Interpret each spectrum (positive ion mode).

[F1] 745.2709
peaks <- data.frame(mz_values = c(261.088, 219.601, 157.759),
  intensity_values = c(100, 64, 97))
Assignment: Likely multiply charged ion. Another ion of the same compound would help confirm this. (p = 0.90). RT = 581 s Collision energy 50.

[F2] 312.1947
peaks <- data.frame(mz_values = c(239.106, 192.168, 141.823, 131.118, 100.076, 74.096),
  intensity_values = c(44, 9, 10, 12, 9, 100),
  ann = c("C16H15O2+", NA, NA, NA, "C5H10NO+", "C4H12N+"))
Assignment: Tentative composition C20H26NO2+. A better scan would help confirm this. (p = 0.88). RT = 581 s Collision energy 50.
Candidates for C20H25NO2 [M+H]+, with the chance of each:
  12% 4-(diethylamino)-2,2-diphenylbutanoic acid, CCN(CC)CCC(C(=O)O)(c1ccccc1)c1ccccc1
  88% something else

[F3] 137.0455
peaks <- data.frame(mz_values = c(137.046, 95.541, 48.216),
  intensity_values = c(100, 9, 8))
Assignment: Tentative composition C5H5N4O+. A better scan would help confirm this. RT = 582 s Collision energy 50.

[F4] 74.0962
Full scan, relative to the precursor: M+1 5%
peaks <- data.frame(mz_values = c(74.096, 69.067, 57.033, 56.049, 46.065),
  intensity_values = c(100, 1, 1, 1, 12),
  ann = c("C4H12N+ (precursor)", NA, NA, NA, "C2H8N+"))
Assignment: The ion is C4H12N+. Likely class: Organonitrogen compounds. (p = 1.00). RT = 580 s Collision energy 50.

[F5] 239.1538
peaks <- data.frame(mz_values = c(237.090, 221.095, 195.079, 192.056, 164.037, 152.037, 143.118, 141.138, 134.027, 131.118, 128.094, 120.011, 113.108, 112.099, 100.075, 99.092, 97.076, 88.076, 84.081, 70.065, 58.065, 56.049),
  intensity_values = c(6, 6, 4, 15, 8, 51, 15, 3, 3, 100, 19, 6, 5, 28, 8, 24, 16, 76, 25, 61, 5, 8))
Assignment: By mass alone: 131.118 C6H15N2O+, 88.076 C4H10NO+, 84.081 C5H10N+, 70.065 C4H8N+, 58.065 C3H8N+, 56.049 C3H6N+. Often a marker: 84.081 (lysine or pipecolate immonium), 70.065 (proline immonium); isomers are possible. The spectrum may be mixed. RT = 581 s Collision energy 50.

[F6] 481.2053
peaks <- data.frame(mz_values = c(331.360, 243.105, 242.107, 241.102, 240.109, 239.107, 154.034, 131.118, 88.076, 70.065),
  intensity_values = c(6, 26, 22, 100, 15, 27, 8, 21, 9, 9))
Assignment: By mass alone: 131.118 C6H15N2O+, 88.076 C4H10NO+, 70.065 C4H8N+. RT = 579 s Collision energy 50.

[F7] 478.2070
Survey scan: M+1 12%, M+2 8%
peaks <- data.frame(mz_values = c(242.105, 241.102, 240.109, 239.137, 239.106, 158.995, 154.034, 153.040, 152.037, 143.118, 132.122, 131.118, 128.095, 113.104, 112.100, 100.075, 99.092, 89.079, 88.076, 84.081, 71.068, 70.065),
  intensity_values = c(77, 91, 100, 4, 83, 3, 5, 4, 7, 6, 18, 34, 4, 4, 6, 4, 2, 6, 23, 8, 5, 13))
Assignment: The ion is C16H37N4O8S2+. What was isolated is the M+1 isotope of that ion. (p = 0.95). RT = 580 s Collision energy 50.

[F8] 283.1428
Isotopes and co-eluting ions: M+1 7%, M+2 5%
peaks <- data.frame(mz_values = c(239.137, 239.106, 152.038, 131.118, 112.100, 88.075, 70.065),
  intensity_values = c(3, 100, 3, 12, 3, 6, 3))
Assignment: By mass alone: 131.118 C6H15N2O+, 88.075 C4H10NO+. Tentative formulas, best first: C17H19N2O2+ (84% of fragment height). RT = 578 s Collision energy 50.

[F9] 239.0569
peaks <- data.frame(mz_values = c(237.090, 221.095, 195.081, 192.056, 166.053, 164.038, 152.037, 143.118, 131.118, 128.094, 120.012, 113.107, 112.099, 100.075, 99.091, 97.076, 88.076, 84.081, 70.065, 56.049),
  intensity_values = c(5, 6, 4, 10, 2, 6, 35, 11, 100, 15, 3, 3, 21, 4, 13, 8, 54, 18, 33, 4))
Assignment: By mass alone: 97.076 C5H9N2+, 84.081 C5H10N+, 70.065 C4H8N+. Often a marker: 84.081 (lysine or pipecolate immonium), 70.065 (proline immonium); isomers are possible. The spectrum may be mixed. RT = 581 s Collision energy 50.

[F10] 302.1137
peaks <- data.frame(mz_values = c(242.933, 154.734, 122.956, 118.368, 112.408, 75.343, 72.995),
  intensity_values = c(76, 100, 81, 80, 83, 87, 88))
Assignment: Tentative composition C10H21N3NaO4S+. Another ion of the same compound would help confirm this. Much of the strong signal is not assigned to this ion. RT = 581 s Collision energy 50.

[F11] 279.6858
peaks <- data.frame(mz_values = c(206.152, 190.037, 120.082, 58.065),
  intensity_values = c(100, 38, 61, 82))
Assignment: Likely multiply charged ion. Another ion of the same compound would help confirm this. (p = 0.90). RT = 578 s Collision energy 50.

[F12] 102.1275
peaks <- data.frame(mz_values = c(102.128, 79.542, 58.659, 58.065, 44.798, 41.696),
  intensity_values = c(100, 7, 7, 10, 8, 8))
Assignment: The ion is C6H16N+. A better scan would help confirm this. RT = 578 s Collision energy 50.

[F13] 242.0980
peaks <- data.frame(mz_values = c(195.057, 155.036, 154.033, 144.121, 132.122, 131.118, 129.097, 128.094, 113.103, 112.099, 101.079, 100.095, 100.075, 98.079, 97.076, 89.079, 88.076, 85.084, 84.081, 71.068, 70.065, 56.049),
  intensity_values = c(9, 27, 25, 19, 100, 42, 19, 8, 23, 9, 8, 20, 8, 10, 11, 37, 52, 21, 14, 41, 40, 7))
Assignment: By mass alone: 100.075 C5H10NO+, 88.076 C4H10NO+, 84.081 C5H10N+, 70.065 C4H8N+, 56.049 C3H6N+. Often a marker: 70.065 (proline immonium); isomers are possible. The spectrum may be mixed. RT = 581 s Collision energy 50.

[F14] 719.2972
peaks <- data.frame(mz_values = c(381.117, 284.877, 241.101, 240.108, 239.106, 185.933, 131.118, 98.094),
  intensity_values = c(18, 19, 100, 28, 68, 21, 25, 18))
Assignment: By mass alone: 131.118 C6H15N2O+. Tentative formulas, best first: C30H47N4O16+ (71% of fragment height). RT = 581 s Collision energy 50.

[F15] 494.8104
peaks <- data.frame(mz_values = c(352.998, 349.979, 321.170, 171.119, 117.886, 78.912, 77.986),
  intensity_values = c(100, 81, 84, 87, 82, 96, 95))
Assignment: Likely inorganic or metal-containing ion. A better scan would help confirm this. (p = 0.78). RT = 580 s Collision energy 50.

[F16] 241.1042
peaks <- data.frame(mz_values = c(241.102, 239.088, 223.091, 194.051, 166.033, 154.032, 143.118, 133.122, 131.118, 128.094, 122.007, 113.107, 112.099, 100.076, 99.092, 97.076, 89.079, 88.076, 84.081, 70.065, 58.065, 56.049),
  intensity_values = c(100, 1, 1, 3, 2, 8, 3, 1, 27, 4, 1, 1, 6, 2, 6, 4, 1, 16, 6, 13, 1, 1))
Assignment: By mass alone: 133.122 C7H17O2+, 131.118 C6H15N2O+, 100.076 C5H10NO+, 99.092 C5H11N2+, 97.076 C5H9N2+, 88.076 C4H10NO+, 84.081 C5H10N+, 70.065 C4H8N+, 56.049 C3H6N+. Often a marker: 84.081 (lysine or pipecolate immonium), 70.065 (proline immonium); isomers are possible. RT = 577 s Collision energy 50.

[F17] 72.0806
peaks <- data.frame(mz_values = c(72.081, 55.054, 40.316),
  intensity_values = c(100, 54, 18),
  ann = c("C4H10N+ (precursor)", "C4H7+", NA))
Assignment: The ion is C4H10N+. A better scan would help confirm this. (p = 0.98). RT = 580 s Collision energy 50.

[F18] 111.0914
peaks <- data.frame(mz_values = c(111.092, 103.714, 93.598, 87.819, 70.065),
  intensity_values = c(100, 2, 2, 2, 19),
  ann = c("C6H11N2+ (precursor)", NA, NA, NA, "C4H8N+"))
Assignment: The ion is C6H11N2+. A better scan would help confirm this. (p = 0.98). RT = 579 s Collision energy 50.

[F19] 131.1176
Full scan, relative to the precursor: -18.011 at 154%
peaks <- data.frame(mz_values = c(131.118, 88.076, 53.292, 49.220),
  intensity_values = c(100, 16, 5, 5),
  ann = c("C6H15N2O+ (precursor)", "C4H10NO+", NA, NA))
Assignment: C6H15N2O+; most likely C6H14N2O as [M+H]+. No structure assigned. A better scan would help confirm this. (p = 0.83). RT = 578 s Collision energy 50.

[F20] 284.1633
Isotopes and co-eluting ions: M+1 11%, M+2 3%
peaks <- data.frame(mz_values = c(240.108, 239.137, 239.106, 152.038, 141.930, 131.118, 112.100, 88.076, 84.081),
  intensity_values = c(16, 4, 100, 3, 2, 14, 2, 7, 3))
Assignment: Losses from the precursor: C2H7N to 239.106. Tentative formulas, best first: C10H26N3O4S+ (65% of fragment height); C18H22NO2+ (44% of fragment height). Top candidate: [M+H]+ of C10H25N3O4S. Assuming C10H26N3O4S+: fragments: 239.106 C8H19N2O4S+, 131.118 C6H15N2O+, 88.076 C4H10NO+. RT = 578 s Collision energy 50.

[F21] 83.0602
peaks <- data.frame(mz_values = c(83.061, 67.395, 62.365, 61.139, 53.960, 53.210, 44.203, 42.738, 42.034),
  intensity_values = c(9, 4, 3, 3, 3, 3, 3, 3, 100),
  ann = c("C4H7N2+ (precursor)", NA, NA, NA, NA, NA, NA, NA, "C2H4N+"))
Assignment: The ion is C4H7N2+. A better scan would help confirm this. (p = 0.97). RT = 578 s Collision energy 50.

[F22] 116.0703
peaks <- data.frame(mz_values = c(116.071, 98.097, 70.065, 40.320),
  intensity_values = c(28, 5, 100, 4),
  ann = c("C5H10NO2+ (precursor)", NA, "C4H8N+", NA))
Assignment: Likely Proline, O=C(O)C1CCCN1 or a close isomer (C5H9NO2, [M+H]+). (p = 0.80). RT = 582 s Collision energy 50.
Candidates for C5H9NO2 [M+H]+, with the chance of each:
  40% Proline, O=C(O)C1CCCN1
  60% something else

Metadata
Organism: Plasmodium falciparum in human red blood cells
Instrument: Thermo Orbitrap Exploris 240
Sample metadata: strain: PfD7-GFP; health: infected; treatment: vehicle (DMSO); material: red blood cells; time: 12 h; chromatography: HILIC; Atlantis Premier BEH Z-HILIC (100 x 2.1mm, 1.7um)
Dataset: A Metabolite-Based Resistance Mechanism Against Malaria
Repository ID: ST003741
